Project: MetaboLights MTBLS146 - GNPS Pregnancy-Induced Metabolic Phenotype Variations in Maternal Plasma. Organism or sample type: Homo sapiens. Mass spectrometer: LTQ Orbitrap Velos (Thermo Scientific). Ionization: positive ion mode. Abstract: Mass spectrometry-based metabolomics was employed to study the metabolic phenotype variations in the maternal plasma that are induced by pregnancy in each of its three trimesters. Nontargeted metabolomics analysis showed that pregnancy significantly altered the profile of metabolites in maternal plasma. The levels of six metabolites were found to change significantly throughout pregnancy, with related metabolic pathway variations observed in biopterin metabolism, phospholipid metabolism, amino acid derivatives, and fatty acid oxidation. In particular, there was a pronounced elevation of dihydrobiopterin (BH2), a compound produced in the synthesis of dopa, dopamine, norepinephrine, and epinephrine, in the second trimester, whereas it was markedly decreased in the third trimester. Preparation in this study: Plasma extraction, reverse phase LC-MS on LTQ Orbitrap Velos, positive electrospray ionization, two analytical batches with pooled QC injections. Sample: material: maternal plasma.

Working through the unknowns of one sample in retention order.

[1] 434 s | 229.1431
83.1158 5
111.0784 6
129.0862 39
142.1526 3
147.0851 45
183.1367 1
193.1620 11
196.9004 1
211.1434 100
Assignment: Tentative composition C12H21O4+. This scan alone may not settle the call. Much of the strong signal is not assigned to this ion.

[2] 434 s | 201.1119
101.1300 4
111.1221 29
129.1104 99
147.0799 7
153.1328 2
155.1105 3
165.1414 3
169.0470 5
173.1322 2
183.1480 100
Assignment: Tentative composition C10H17O4+. This scan alone may not settle the call. Much of the strong signal is not assigned to this ion.

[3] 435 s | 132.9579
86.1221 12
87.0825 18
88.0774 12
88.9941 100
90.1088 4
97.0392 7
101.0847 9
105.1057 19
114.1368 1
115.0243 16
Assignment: Reads as inorganic or metal-containing ion. This scan alone may not settle the call.
